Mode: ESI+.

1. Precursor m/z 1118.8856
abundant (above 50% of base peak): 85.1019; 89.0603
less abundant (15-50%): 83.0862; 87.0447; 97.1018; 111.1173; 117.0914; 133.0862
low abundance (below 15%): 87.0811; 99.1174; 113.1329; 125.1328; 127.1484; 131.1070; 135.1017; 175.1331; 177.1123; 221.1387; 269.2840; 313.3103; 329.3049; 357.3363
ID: Low-mass fragments fit 133.0862 C6H13O3+, 131.1070 C7H15O2+, 125.1328 C9H17+, 117.0914 C6H13O2+, 111.1173 C8H15+, 99.1174 C7H15+, 97.1018 C7H13+, 89.0603 C4H9O2+, 87.0811 C5H11O+, 87.0447 C4H7O2+, 85.1019 C6H13+, 83.0862 C6H11+. No confident formula. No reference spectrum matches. tR 12.8 min.

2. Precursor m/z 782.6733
abundant (above 50% of base peak): 89.0603
less abundant (15-50%): 85.1019 [C6H13+]; 131.1069 [C7H15O2+]; 341.3417 [C22H45O2+]
low abundance (below 15%): 83.0862 [C6H11+]; 87.0447 [C4H7O2+]; 97.1018 [C7H13+]; 99.1173; 111.1172 [C8H15+]; 113.1329; 117.0914 [C6H13O2+]; 129.0912; 147.1017 [C7H15O3+]; 164.9207; 175.1332; 399.3837 [C25H51O3+]
ID: C43H92NO10+; most likely C43H88O10 as [M+NH4]+. No structure assigned. A better scan would help confirm this. tR 12.8 min.
Possible structures for C43H88O10 [M+NH4]+ (probability): CCCCCCCCCCCCCCCCOCC(C)OCC(C)OCC(C)OCC(C)OCC(C)OCC(C)OCC(C)OCC(C)OCC(C)O (in silico) (0.13); not listed (0.87)

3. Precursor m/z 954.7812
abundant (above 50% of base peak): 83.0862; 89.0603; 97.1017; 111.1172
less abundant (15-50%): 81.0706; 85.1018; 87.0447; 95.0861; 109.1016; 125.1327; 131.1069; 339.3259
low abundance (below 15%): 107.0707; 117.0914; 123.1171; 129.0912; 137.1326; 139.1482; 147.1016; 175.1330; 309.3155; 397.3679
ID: Low-mass fragments fit 137.1326 C10H17+, 131.1069 C7H15O2+, 129.0912 C7H13O2+, 125.1327 C9H17+, 123.1171 C9H15+, 117.0914 C6H13O2+, 111.1172 C8H15+, 109.1016 C8H13+, 97.1017 C7H13+, 95.0861 C7H11+, 89.0603 C4H9O2+, 87.0447 C4H7O2+, 85.1018 C6H13+, 83.0862 C6H11+, 81.0706 C6H9+. No confident formula. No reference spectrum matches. tR 12.9 min.

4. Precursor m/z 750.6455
abundant (above 50% of base peak): 83.0862 [C6H11+]; 97.1018 [C7H13+]; 111.1173 [C8H15+]
less abundant (15-50%): 81.0706 [C6H9+]; 85.1019 [C6H13+]; 95.0861 [C7H11+]; 109.1016 [C8H13+]; 117.0914 [C6H13O2+]; 125.1328 [C9H17+]
low abundance (below 15%): 101.0967 [C6H13O+]; 115.0757; 123.1172 [C9H15+]; 137.1327 [C10H17+]; 139.1484 [C10H19+]; 151.1484; 165.1640; 175.1331 [C9H19O3+]; 179.1795; 233.1747; 291.3048 [C21H39+]; 309.3154 [C21H41O+]; 367.3575 [C24H47O2+]
ID: Ion formula probably C42H88NO9+. tR 12.9 min.

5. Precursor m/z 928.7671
abundant (above 50% of base peak): 89.0603
less abundant (15-50%): 85.1018 [C6H13+]; 131.1069 [C7H15O2+]
low abundance (below 15%): 83.0862 [C6H11+]; 87.0447 [C4H7O2+]; 87.0811; 97.1017 [C7H13+]; 99.1174 [C7H15+]; 111.1173 [C8H15+]; 113.1329; 117.0914 [C6H13O2+]; 125.1327; 129.0912; 147.1017 [C7H15O3+]; 175.1331; 177.1123; 313.3102 [C20H41O2+]; 341.3416; 371.3521 [C23H47O3+]
ID: C50H106NO13+; most likely C50H102O13 as [M+NH4]+. No structure assigned. Class: Organooxygen compounds. tR 12.9 min.

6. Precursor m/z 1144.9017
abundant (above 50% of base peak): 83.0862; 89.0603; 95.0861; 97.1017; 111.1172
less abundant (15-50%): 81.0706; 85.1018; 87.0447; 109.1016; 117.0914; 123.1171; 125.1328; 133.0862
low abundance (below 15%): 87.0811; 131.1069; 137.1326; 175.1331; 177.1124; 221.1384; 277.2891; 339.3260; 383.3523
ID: Low-mass fragments fit 137.1326 C10H17+, 133.0862 C6H13O3+, 131.1069 C7H15O2+, 125.1328 C9H17+, 123.1171 C9H15+, 117.0914 C6H13O2+, 111.1172 C8H15+, 109.1016 C8H13+, 97.1017 C7H13+, 95.0861 C7H11+, 89.0603 C4H9O2+, 87.0811 C5H11O+, 87.0447 C4H7O2+, 85.1018 C6H13+, 83.0862 C6H11+, 81.0706 C6H9+. No confident formula. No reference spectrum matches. tR 12.9 min.

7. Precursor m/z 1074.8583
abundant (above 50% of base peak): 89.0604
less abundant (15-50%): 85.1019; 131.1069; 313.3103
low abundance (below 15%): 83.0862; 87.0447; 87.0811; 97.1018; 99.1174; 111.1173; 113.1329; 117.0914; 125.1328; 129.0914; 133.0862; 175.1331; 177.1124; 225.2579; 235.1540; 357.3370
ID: Low-mass fragments fit 131.1069 C7H15O2+, 117.0914 C6H13O2+, 111.1173 C8H15+, 97.1018 C7H13+, 89.0604 C4H9O2+, 87.0447 C4H7O2+, 85.1019 C6H13+, 83.0862 C6H11+. No confident formula. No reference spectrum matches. tR 12.9 min.

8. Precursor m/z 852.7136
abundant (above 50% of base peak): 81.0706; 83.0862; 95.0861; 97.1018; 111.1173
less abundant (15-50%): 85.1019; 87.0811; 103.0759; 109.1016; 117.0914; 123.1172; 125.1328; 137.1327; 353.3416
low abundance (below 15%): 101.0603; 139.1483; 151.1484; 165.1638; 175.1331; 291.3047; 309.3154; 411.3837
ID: Low-mass fragments fit 165.1638 C12H21+, 151.1484 C11H19+, 139.1483 C10H19+, 137.1327 C10H17+, 125.1328 C9H17+, 123.1172 C9H15+, 117.0914 C6H13O2+, 111.1173 C8H15+, 109.1016 C8H13+, 103.0759 C5H11O2+, 101.0603 C5H9O2+, 97.1018 C7H13+, 95.0861 C7H11+, 87.0811 C5H11O+, 85.1019 C6H13+, 83.0862 C6H11+, 81.0706 C6H9+. No confident formula. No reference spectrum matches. tR 12.9 min.

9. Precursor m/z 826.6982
abundant (above 50% of base peak): 85.1019 [C6H13+]; 87.0811 [C5H11O+]; 97.1018 [C7H13+]; 103.0759 [C5H11O2+]; 327.3261 [C21H43O2+]
less abundant (15-50%): 83.0862 [C6H11+]; 111.1173 [C8H15+]; 117.0914 [C6H13O2+]; 125.1329 [C9H17+]; 385.3680 [C24H49O3+]
low abundance (below 15%): 81.0707 [C6H9+]; 99.1174 [C7H15+]; 101.0602 [C5H9O2+]; 101.0967 [C6H13O+]; 113.1329 [C8H17+]; 115.0759; 127.1486 [C9H19+]; 139.1483 [C10H19+]; 141.1639 [C10H21+]; 175.1332 [C9H19O3+]; 225.2579 [C16H33+]; 269.2840 [C18H37O+]
ID: Ion formula probably C45H96NO11+. tR 12.9 min.

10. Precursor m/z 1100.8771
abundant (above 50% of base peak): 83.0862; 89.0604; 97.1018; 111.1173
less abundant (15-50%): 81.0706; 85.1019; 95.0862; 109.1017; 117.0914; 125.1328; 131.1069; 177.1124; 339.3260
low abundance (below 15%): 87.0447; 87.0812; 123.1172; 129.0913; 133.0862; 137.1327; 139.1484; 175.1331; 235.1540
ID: Low-mass fragments fit 137.1327 C10H17+, 133.0862 C6H13O3+, 131.1069 C7H15O2+, 125.1328 C9H17+, 123.1172 C9H15+, 117.0914 C6H13O2+, 111.1173 C8H15+, 109.1017 C8H13+, 97.1018 C7H13+, 95.0862 C7H11+, 89.0604 C4H9O2+, 87.0447 C4H7O2+, 85.1019 C6H13+, 83.0862 C6H11+, 81.0706 C6H9+. No confident formula. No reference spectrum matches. tR 13.0 min.

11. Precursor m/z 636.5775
abundant (above 50% of base peak): 85.1019 [C6H13+]
less abundant (15-50%): 83.0863 [C6H11+]; 97.1018 [C7H13+]; 99.1174 [C7H15+]; 117.0915 [C6H13O2+]; 311.3311 [C21H43O+]; 369.3733
low abundance (below 15%): 81.0707; 95.0861; 101.0967; 111.1173 [C8H15+]; 113.1330 [C8H17+]; 125.1328 [C9H17+]; 127.1484 [C9H19+]; 141.1640 [C10H21+]; 155.1798 [C11H23+]; 169.1956 [C12H25+]; 175.1332 [C9H19O3+]; 183.2108 [C13H27+]; 197.2270; 233.1748; 253.2893 [C18H37+]
ID: C36H78NO7+; most likely C36H74O7 as [M+NH4]+. No structure assigned. tR 13.0 min.
Possible structures for C36H74O7 [M+NH4]+ (probability): CCCCCCCCCCCCCCCCCCOCC(C)OCC(C)OCC(C)OCC(C)OCC(C)OCC(C)O (in silico) (0.21); not listed (0.79)

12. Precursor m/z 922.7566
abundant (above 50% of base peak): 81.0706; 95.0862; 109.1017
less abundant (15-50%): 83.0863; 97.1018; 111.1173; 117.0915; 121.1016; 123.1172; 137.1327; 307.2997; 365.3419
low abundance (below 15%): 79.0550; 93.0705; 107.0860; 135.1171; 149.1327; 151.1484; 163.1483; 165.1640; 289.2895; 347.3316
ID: Low-mass fragments fit 165.1640 C12H21+, 163.1483 C12H19+, 151.1484 C11H19+, 149.1327 C11H17+, 137.1327 C10H17+, 135.1171 C10H15+, 123.1172 C9H15+, 121.1016 C9H13+, 117.0915 C6H13O2+, 111.1173 C8H15+, 109.1017 C8H13+, 107.0860 C8H11+, 97.1018 C7H13+, 95.0862 C7H11+, 93.0705 C7H9+, 83.0863 C6H11+, 81.0706 C6H9+, 79.0550 C6H7+. No confident formula. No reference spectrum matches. tR 13.1 min.

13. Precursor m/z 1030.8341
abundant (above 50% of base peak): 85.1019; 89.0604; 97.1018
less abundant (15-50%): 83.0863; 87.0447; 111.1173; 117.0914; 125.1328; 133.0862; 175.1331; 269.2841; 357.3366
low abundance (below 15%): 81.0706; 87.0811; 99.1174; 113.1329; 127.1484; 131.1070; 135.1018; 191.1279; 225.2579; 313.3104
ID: Low-mass fragments fit 133.0862 C6H13O3+, 131.1070 C7H15O2+, 125.1328 C9H17+, 117.0914 C6H13O2+, 113.1329 C8H17+, 111.1173 C8H15+, 99.1174 C7H15+, 97.1018 C7H13+, 89.0604 C4H9O2+, 87.0811 C5H11O+, 87.0447 C4H7O2+, 85.1019 C6H13+, 83.0863 C6H11+. No confident formula. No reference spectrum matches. tR 13.1 min.

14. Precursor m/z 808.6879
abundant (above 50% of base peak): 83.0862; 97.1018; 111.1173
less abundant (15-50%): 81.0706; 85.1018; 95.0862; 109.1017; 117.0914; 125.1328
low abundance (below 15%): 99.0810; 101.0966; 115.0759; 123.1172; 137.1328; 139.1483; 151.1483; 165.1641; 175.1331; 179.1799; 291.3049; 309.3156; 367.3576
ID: Low-mass fragments fit 139.1483 C10H19+, 137.1328 C10H17+, 125.1328 C9H17+, 123.1172 C9H15+, 117.0914 C6H13O2+, 111.1173 C8H15+, 109.1017 C8H13+, 97.1018 C7H13+, 95.0862 C7H11+, 85.1018 C6H13+, 83.0862 C6H11+, 81.0706 C6H9+. No confident formula. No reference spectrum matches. tR 13.1 min.

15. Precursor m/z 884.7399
abundant (above 50% of base peak): 85.1018 [C6H13+]; 89.0603; 97.1018 [C7H13+]
less abundant (15-50%): 83.0862 [C6H11+]; 87.0811 [C5H11O+]; 103.0759 [C5H11O2+]; 111.1173 [C8H15+]; 117.0914 [C6H13O2+]; 125.1328 [C9H17+]; 175.1331 [C9H19O3+]; 297.3154 [C20H41O+]; 327.3260 [C21H43O2+]; 385.3680 [C24H49O3+]
low abundance (below 15%): 87.0447 [C4H7O2+]; 99.1174 [C7H15+]; 113.1330 [C8H17+]; 127.1485 [C9H19+]; 133.0862; 139.1482 [C10H19+]; 191.1281 [C9H19O4+]; 253.2891 [C18H37+]; 341.3418 [C22H45O2+]
ID: Ion formula probably C48H102NO12+. tR 13.1 min.

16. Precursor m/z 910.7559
abundant (above 50% of base peak): 81.0706 [C6H9+]; 83.0862 [C6H11+]; 95.0861 [C7H11+]; 97.1018 [C7H13+]; 109.1017 [C8H13+]; 111.1173 [C8H15+]
less abundant (15-50%): 85.1019 [C6H13+]; 87.0811 [C5H11O+]; 103.0759 [C5H11O2+]; 117.0914 [C6H13O2+]; 123.1172 [C9H15+]; 125.1328 [C9H17+]; 137.1327 [C10H17+]; 353.3417 [C23H45O2+]
low abundance (below 15%): 101.0602 [C5H9O2+]; 139.1483 [C10H19+]; 151.1484 [C11H19+]; 165.1640 [C12H21+]; 175.1331 [C9H19O3+]; 291.3047 [C21H39+]; 309.3154 [C21H41O+]; 411.3835 [C26H51O3+]
ID: Ion formula probably C50H104NO12+. This ion alone may not settle the call. tR 13.2 min.

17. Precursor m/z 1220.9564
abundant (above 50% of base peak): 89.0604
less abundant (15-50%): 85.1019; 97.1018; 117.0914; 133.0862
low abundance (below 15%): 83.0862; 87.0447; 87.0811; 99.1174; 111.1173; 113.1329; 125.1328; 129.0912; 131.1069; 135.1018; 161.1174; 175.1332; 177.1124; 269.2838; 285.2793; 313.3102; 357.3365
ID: Low-mass fragments fit 133.0862 C6H13O3+, 131.1069 C7H15O2+, 117.0914 C6H13O2+, 111.1173 C8H15+, 99.1174 C7H15+, 97.1018 C7H13+, 89.0604 C4H9O2+, 87.0447 C4H7O2+, 85.1019 C6H13+, 83.0862 C6H11+. No confident formula. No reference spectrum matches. tR 13.2 min.

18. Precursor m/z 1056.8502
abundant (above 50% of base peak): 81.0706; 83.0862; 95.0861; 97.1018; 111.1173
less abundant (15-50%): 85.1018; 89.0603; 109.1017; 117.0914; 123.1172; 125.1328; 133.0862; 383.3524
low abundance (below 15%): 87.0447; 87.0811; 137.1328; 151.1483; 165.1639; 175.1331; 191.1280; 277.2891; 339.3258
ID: Low-mass fragments fit 151.1483 C11H19+, 137.1328 C10H17+, 133.0862 C6H13O3+, 125.1328 C9H17+, 123.1172 C9H15+, 117.0914 C6H13O2+, 111.1173 C8H15+, 109.1017 C8H13+, 97.1018 C7H13+, 95.0861 C7H11+, 89.0603 C4H9O2+, 87.0811 C5H11O+, 87.0447 C4H7O2+, 85.1018 C6H13+, 83.0862 C6H11+, 81.0706 C6H9+. No confident formula. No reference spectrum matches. tR 13.2 min.

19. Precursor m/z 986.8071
abundant (above 50% of base peak): 89.0604
less abundant (15-50%): 85.1019 [C6H13+]; 131.1069 [C7H15O2+]
low abundance (below 15%): 83.0862 [C6H11+]; 87.0447 [C4H7O2+]; 87.0811; 97.1018 [C7H13+]; 99.1174; 107.0707; 111.1173 [C8H15+]; 113.1330; 117.0914 [C6H13O2+]; 125.1328; 129.0912; 133.0862; 147.1017; 175.1332; 177.1124; 313.3103 [C20H41O2+]; 341.3418 [C22H45O2+]; 371.3524 [C23H47O3+]
ID: Ion formula probably C53H112NO14+. tR 13.3 min.

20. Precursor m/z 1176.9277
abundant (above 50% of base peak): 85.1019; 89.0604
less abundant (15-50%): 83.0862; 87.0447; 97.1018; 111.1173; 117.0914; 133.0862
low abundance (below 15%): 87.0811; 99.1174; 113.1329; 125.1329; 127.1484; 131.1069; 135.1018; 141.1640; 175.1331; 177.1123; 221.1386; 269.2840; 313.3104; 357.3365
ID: Low-mass fragments fit 133.0862 C6H13O3+, 131.1069 C7H15O2+, 125.1329 C9H17+, 117.0914 C6H13O2+, 111.1173 C8H15+, 99.1174 C7H15+, 97.1018 C7H13+, 89.0604 C4H9O2+, 87.0811 C5H11O+, 87.0447 C4H7O2+, 85.1019 C6H13+, 83.0862 C6H11+. No confident formula. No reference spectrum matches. tR 13.3 min.

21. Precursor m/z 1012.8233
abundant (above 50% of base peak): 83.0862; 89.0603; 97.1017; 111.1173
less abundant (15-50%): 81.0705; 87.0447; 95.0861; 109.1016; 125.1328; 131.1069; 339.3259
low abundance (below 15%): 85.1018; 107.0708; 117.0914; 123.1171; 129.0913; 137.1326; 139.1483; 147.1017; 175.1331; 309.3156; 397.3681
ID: Low-mass fragments fit 147.1017 C7H15O3+, 137.1326 C10H17+, 131.1069 C7H15O2+, 129.0913 C7H13O2+, 125.1328 C9H17+, 123.1171 C9H15+, 117.0914 C6H13O2+, 111.1173 C8H15+, 109.1016 C8H13+, 97.1017 C7H13+, 95.0861 C7H11+, 89.0603 C4H9O2+, 87.0447 C4H7O2+, 85.1018 C6H13+, 83.0862 C6H11+, 81.0705 C6H9+. No confident formula. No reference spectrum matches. tR 13.4 min.

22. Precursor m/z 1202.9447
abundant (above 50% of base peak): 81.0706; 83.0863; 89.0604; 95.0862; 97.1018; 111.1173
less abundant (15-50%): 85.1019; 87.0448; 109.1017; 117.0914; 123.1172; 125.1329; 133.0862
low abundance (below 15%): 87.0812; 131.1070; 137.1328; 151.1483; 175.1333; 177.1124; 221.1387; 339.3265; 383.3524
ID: Low-mass fragments fit 151.1483 C11H19+, 137.1328 C10H17+, 133.0862 C6H13O3+, 131.1070 C7H15O2+, 125.1329 C9H17+, 123.1172 C9H15+, 117.0914 C6H13O2+, 111.1173 C8H15+, 109.1017 C8H13+, 97.1018 C7H13+, 95.0862 C7H11+, 89.0604 C4H9O2+, 87.0812 C5H11O+, 87.0448 C4H7O2+, 85.1019 C6H13+, 83.0863 C6H11+, 81.0706 C6H9+. No confident formula. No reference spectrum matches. tR 13.4 min.

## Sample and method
Species: Mus musculus
MS platform: Q Exactive
Study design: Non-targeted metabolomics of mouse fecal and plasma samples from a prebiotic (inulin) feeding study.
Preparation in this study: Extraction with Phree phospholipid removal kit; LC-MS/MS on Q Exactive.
Treatment: inulin prebiotic
Material: feces
Extract: Phree phospholipid removal kit
Title: Plasma and Fecal Samples
Tags: metabolomics, plasma
